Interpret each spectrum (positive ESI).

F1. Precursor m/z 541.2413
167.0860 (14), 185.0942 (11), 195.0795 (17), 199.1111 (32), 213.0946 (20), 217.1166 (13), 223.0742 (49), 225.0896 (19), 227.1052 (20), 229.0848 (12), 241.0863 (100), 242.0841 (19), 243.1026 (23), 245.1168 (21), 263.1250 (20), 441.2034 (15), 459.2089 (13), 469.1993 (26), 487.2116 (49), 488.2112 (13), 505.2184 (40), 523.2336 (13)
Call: Best ion formula, uncertain: C30H37O9+. A better scan would help confirm this. tR 7.0 min.
Peaks: 523.2336 C30H35O8+ (loss of H2O); 505.2184 C30H33O7+ (loss of 2 H2O); 487.2116 C30H31O6+ (loss of 3 H2O); 469.1993 C30H29O5+ (loss of H8O4); 441.2034 C29H29O4+ (loss of CH8O5); 263.1250 C15H19O4+; 245.1168 C15H17O3+; 241.0863 C15H13O3+; 229.0848 C14H13O3+; 227.1052 C15H15O2+; 225.0896 C15H13O2+; 223.0742 C15H11O2+; 213.0946 C7H17O7+; 199.1111 C14H15O+; 195.0795 C14H11O+; 185.0942 C13H13O+; 167.0860 C13H11+

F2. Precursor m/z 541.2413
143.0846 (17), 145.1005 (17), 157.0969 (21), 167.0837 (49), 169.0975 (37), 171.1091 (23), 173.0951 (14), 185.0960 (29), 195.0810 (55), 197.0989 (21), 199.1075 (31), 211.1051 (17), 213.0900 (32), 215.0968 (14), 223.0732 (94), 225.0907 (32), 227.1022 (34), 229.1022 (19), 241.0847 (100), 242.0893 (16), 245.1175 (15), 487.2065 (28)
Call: Best ion formula, uncertain: C30H37O9+. tR 7.0 min.
Peaks: 487.2065 C30H31O6+ (loss of 3 H2O); 245.1175 C15H17O3+; 241.0847 C15H13O3+; 225.0907 C15H13O2+; 223.0732 C15H11O2+; 213.0900 C14H13O2+; 195.0810 C14H11O+; 185.0960 C13H13O+; 173.0951 C12H13O+; 167.0837 C13H11+; 145.1005 C11H13+; 143.0846 C11H11+

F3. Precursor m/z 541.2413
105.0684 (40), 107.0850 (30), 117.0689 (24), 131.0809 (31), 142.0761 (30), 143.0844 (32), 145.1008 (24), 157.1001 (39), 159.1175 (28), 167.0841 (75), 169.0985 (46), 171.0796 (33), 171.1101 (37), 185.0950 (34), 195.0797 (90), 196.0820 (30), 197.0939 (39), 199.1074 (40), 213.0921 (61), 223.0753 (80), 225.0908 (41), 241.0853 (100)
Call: Best ion formula, uncertain: C30H37O9+. A better scan would help confirm this. tR 7.0 min.
Peaks: 241.0853 C15H13O3+; 225.0908 C15H13O2+; 223.0753 C15H11O2+; 197.0939 C14H13O+; 195.0797 C14H11O+; 185.0950 C13H13O+; 171.0796 C12H11O+; 167.0841 C13H11+; 157.1001 C12H13+; 145.1008 C11H13+; 143.0844 C11H11+; 142.0761 C11H10+•; 117.0689 C9H9+; 107.0850 C8H11+; 105.0684 C8H9+

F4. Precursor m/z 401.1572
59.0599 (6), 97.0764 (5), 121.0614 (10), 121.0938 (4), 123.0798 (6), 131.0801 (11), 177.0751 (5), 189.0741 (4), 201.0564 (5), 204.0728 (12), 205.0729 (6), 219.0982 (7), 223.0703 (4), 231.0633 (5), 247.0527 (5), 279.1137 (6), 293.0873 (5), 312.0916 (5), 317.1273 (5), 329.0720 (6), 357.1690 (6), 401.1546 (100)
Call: Best ion formula, uncertain: C22H25O7+. A better scan would help confirm this. tR 7.0 min.

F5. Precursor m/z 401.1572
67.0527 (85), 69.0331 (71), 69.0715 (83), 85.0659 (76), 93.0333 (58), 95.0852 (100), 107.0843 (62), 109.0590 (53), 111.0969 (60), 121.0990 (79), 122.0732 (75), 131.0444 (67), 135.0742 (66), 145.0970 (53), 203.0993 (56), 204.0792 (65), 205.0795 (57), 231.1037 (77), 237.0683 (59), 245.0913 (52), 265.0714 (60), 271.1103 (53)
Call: Best ion formula, uncertain: C22H25O7+. Some main peaks are unassigned, so the spectrum may be mixed. tR 7.0 min.

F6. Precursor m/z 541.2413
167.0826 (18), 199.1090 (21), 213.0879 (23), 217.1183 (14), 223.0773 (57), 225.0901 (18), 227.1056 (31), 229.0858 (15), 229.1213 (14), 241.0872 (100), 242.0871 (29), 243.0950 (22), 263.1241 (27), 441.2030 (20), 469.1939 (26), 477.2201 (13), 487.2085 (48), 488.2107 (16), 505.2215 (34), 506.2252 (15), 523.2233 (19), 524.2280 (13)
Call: Best ion formula, uncertain: C30H37O9+. A better scan would help confirm this. tR 7.0 min.

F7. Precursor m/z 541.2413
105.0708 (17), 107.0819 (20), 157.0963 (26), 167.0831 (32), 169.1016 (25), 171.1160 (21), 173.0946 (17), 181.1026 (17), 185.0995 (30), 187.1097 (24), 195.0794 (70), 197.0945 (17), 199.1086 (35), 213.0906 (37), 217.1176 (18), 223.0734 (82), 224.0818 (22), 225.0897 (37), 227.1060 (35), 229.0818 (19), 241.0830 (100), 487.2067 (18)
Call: Best ion formula, uncertain: C30H37O9+. A better scan would help confirm this. tR 7.0 min.
Peaks: 487.2067 C30H31O6+ (loss of 3 H2O); 241.0830 C15H13O3+; 227.1060 C15H15O2+; 225.0897 C15H13O2+; 224.0818 C15H12O2+•; 223.0734 C15H11O2+; 213.0906 C14H13O2+; 197.0945 C14H13O+; 195.0794 C14H11O+; 187.1097 C13H15O+; 173.0946 C12H13O+; 171.1160 C13H15+; 169.1016 C13H13+

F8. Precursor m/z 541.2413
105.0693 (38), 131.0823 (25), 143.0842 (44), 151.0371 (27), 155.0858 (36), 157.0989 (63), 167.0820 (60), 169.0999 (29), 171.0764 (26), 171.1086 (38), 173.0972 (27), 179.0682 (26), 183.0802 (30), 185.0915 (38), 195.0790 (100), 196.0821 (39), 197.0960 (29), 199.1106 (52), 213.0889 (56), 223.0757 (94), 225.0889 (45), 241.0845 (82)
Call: Best ion formula, uncertain: C30H37O9+. tR 7.0 min.
Peaks: 241.0845 C15H13O3+; 225.0889 C15H13O2+; 223.0757 C15H11O2+; 213.0889 C14H13O2+; 199.1106 C14H15O+; 197.0960 C14H13O+; 195.0790 C14H11O+; 183.0802 C13H11O+; 179.0682 C10H11O3+; 169.0999 C13H13+; 155.0858 C12H11+; 151.0371 C8H7O3+; 143.0842 C11H11+; 105.0693 C8H9+

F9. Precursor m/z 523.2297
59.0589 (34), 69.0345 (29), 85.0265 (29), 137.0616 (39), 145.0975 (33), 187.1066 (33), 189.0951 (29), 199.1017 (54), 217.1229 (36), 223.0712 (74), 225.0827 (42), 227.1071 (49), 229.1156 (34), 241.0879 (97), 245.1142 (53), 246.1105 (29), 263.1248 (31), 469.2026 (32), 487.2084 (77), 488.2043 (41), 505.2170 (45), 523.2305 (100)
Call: Best ion formula, uncertain: C30H35O8+. This ion alone may not settle the call. Some main peaks are unassigned, so the spectrum may be mixed. tR 7.0 min.

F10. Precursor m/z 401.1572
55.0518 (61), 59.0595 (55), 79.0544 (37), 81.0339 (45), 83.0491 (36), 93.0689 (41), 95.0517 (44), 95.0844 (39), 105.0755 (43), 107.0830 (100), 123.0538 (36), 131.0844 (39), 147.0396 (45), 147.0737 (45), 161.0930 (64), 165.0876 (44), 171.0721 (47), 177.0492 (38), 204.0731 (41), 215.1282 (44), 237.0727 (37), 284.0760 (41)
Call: The ion is C22H25O7+. A better scan would help confirm this. Some main peaks are unassigned, so the spectrum may be mixed. tR 7.1 min.

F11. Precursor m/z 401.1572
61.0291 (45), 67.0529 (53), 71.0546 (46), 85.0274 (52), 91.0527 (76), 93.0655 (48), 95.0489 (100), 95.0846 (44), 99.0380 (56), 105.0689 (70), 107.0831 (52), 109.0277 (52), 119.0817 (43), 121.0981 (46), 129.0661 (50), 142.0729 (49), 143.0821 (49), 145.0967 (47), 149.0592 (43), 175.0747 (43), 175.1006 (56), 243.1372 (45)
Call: Best ion formula, uncertain: C22H25O7+. Some main peaks are unassigned, so the spectrum may be mixed. tR 7.1 min.

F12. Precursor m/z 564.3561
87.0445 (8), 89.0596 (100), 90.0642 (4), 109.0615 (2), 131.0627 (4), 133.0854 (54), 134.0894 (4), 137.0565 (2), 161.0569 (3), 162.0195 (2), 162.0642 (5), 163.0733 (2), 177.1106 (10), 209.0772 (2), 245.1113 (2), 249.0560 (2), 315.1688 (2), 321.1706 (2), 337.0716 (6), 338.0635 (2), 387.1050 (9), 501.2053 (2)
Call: Likely dodecaethylene glycol, OCCOCCOCCOCCOCCOCCOCCOCCOCCOCCOCCOCCO (C24H50O13, [M+NH4]+). A better scan would help confirm this. tR 7.1 min.
Peaks: 177.1106 C8H17O4+; 133.0854 C6H13O3+; 89.0596 C4H9O2+; 87.0445 C4H7O2+
Structure candidates for C24H50O13 [M+NH4]+, most likely first: dodecaethylene glycol, OCCOCCOCCOCCOCCOCCOCCOCCOCCOCCOCCOCCO: 79%; something else: 21%

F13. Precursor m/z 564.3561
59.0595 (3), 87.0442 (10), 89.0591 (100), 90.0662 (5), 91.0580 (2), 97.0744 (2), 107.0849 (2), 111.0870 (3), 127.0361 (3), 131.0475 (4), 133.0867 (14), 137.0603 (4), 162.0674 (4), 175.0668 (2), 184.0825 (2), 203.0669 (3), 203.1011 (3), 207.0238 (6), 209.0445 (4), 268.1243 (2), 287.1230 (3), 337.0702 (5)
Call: Likely dodecaethylene glycol, OCCOCCOCCOCCOCCOCCOCCOCCOCCOCCOCCOCCO (C24H50O13, [M+NH4]+). Class: Organooxygen compounds. tR 7.1 min.
Peaks: 209.0445 C10H9O5+; 131.0475 C9H7O+; 89.0591 C4H9O2+; 87.0442 C4H7O2+
Structure candidates for C24H50O13 [M+NH4]+, most likely first: dodecaethylene glycol, OCCOCCOCCOCCOCCOCCOCCOCCOCCOCCOCCOCCO: 85%; something else: 15%

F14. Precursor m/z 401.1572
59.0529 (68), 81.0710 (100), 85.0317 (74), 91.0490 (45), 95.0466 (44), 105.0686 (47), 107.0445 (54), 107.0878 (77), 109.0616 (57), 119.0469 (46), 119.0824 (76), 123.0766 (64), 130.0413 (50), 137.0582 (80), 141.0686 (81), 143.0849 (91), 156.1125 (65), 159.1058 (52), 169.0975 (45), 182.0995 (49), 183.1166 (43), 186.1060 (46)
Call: The ion is C22H25O7+. A better scan would help confirm this. Some main peaks are unassigned, so the spectrum may be mixed. tR 7.1 min.

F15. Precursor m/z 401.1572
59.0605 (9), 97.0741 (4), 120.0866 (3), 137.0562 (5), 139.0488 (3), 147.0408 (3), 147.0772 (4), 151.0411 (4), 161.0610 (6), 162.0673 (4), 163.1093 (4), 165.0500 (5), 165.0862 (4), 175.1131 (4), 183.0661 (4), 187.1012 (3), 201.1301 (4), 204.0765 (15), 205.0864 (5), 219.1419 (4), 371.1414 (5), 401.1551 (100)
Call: The ion is C22H25O7+. A better scan would help confirm this. tR 7.2 min.

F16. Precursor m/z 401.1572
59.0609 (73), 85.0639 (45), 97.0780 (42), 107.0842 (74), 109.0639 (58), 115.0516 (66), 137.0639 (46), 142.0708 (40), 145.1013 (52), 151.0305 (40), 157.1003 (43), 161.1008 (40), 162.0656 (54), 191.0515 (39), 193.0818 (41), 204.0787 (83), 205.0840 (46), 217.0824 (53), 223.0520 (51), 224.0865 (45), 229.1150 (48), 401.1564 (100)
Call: The ion is C22H25O7+. A better scan would help confirm this. Some main peaks are unassigned, so the spectrum may be mixed. tR 7.2 min.

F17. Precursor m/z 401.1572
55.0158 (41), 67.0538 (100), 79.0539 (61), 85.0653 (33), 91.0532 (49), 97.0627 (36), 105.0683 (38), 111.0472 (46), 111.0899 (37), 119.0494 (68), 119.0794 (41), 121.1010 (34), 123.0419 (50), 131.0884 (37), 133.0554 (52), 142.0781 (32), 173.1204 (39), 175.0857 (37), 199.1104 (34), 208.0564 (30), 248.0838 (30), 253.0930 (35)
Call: The ion is C22H25O7+. Some main peaks are unassigned, so the spectrum may be mixed. tR 7.2 min.

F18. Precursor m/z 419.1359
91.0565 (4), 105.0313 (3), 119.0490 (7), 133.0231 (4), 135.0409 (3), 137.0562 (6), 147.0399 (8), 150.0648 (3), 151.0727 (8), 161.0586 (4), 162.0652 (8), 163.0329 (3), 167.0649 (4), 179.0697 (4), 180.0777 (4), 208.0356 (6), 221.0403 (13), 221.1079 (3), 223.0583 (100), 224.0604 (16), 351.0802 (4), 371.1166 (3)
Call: Candidate ion formulas, none certain: C19H23N4O5S+ (score 0.24, explains 100%). tR 7.2 min.

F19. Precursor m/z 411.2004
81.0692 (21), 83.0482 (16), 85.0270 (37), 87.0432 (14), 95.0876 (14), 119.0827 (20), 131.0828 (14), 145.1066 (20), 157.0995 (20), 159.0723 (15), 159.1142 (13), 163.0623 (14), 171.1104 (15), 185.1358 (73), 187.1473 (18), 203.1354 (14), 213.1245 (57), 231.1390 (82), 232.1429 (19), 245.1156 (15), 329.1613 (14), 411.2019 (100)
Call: Best ion formula, uncertain: C21H31O8+. Some main peaks are unassigned, so the spectrum may be mixed. tR 7.3 min.

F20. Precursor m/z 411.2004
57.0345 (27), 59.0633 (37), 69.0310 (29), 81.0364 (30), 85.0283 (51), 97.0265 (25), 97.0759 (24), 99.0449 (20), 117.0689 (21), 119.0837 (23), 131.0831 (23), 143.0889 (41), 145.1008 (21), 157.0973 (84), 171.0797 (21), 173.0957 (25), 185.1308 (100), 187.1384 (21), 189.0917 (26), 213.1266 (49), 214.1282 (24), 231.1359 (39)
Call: Best ion formula, uncertain: C21H31O8+. Some main peaks are unassigned, so the spectrum may be mixed. tR 7.3 min.

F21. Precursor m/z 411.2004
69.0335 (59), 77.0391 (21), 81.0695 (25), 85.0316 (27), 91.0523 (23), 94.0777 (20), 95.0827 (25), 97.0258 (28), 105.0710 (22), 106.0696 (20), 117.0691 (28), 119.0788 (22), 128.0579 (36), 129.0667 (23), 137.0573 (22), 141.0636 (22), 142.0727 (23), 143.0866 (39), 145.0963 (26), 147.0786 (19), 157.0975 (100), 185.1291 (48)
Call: The ion is C21H31O8+. A better scan would help confirm this. Some main peaks are unassigned, so the spectrum may be mixed. tR 7.3 min.

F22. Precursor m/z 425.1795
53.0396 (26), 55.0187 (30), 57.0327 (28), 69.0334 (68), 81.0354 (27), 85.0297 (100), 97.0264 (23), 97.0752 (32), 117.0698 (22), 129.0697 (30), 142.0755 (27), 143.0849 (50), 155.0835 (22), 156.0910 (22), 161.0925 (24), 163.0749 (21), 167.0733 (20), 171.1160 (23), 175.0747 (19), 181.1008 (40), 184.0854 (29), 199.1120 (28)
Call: Likely formula C21H28O9 ([M+H]+, ion C21H29O9+). tR 7.3 min.

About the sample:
Source: Sarcandra hainanensis
Acquired on: 6520B Q-TOF LC/MS
Material: plant extract
Dataset: UPLC-MS/MS data of Sarcandra hainanensis extract
